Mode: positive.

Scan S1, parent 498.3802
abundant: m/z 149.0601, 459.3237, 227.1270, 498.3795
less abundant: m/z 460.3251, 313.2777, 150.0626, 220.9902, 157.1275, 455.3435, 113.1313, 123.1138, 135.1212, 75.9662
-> Not annotated. Retention time: 482 s.

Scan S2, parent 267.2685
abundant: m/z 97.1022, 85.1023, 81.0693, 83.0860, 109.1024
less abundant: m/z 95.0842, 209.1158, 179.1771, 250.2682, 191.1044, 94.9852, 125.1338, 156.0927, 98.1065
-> Composition C18H35O+; not identified further. Retention time: 493 s.

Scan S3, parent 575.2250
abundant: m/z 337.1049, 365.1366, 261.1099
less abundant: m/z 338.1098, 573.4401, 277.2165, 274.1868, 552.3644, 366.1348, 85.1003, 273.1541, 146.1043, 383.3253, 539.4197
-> By mass alone: 85.1003 C6H13+. Retention time: 531 s.

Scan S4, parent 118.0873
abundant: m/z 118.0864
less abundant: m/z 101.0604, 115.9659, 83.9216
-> Composition C5H12NO2+; not identified further. Retention time: 565 s.

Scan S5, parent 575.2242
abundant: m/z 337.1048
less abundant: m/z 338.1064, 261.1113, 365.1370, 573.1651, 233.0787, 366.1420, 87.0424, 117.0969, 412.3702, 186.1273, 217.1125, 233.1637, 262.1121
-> Likely formula C31H36O9 ([M+Na]+, ion C31H36NaO9+). This scan alone may not settle the call. Retention time: 567 s.
Fragment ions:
- m/z 233.0787 C11H14NaO4+
- m/z 261.1113 C13H18NaO4+
- m/z 337.1048 C18H18NaO5+
- m/z 365.1370 C20H22NaO5+

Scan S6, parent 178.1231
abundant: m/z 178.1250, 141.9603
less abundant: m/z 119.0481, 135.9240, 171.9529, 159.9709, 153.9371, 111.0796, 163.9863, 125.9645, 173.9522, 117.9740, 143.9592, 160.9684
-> Tentative composition C11H16NO+. This scan alone may not settle the call. Some main peaks are unassigned, so the spectrum may be mixed. Retention time: 599 s.

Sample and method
Organism: Homo sapiens
Instrument: maXis
Preparation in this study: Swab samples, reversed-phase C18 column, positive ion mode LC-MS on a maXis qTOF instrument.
This injection: material: swab, mouth; method: C18 column, positive mode, maXis
Study: Surferbiome Morocco
